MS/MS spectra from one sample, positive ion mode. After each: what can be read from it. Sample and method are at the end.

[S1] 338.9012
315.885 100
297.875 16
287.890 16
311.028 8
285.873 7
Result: Likely inorganic or metal-containing ion. (p = 0.80). RT = 226 s

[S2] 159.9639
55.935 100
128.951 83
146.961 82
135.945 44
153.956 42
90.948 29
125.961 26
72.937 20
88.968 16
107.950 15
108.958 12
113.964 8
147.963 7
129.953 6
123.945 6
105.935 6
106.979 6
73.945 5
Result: Likely inorganic or metal-containing ion. (p = 0.80). RT = 311 s

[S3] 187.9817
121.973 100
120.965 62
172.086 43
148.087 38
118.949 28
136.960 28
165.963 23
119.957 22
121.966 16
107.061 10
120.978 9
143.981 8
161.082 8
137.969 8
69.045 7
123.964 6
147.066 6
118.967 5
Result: Likely inorganic or metal-containing ion. (p = 0.80). RT = 565 s

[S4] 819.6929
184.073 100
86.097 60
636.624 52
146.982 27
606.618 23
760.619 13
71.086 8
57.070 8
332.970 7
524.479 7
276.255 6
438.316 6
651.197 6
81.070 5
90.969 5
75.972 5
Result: Precursor loses C3H9N to 760.619. RT = 568 s

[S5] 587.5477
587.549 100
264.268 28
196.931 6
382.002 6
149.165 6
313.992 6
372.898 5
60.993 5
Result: [M+Na]+ of C36H72N2O2; a weak lead is N-[2-(hexadecanoylamino)ethyl]octadecanamide, CCCCCCCCCCCCCCCCCC(=O)NCCNC(=O)CCCCCCCCCCCCCCC or something close to it. This ion alone may not settle the call. (p = 0.69). RT = 575 s

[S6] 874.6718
184.073 100
86.096 18 C5H12N+
146.982 12
125.000 4
185.078 2
826.340 2
60.081 2
298.000 2
742.543 2
640.007 2
119.993 2
57.070 2
59.090 2
111.974 2
Result: Best ion formula, uncertain: C49H94N3NaO6P+. This ion alone may not settle the call. (p = 0.65). RT = 603 s

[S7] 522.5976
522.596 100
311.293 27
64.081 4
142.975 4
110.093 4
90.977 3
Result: Best ion formula, uncertain: C36H76N+. RT = 609 s

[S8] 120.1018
120.102 100 precursor
102.091 63 C5H12NO+ loss of H2O
83.097 4
93.069 3
Result: C5H14NO2+; most likely C5H13NO2 as [M+H]+. No structure assigned. (p = 0.84). RT = 644 s

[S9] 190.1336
190.134 100 precursor
148.087 20 C8H10N3+ loss of C3H6
149.082 16
173.082 16
172.087 12
149.107 11 C9H13N2+ loss of C2H3N
173.106 10 C11H13N2+ loss of NH3
149.069 9
109.076 9 C6H9N2+ loss of C5H7N
84.044 9
150.102 7 C8H12N3+ loss of C3H4
107.061 7 C6H7N2+ loss of C5H9N
132.056 6 C7H6N3+ loss of C4H10
108.904 6
132.081 5 C9H10N+ loss of C2H6N2
151.110 5
147.091 4 C9H11N2+ loss of C2H5N
133.076 4 C8H9N2+ loss of C3H7N
Result: Best ion formula, uncertain: C11H16N3+. This spectrum alone may not be enough to confirm it. (p = 0.65). RT = 764 s

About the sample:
MS platform: Q Exactive
Method: Luna 1.6 um C18 PS
Run type: blank
Dataset: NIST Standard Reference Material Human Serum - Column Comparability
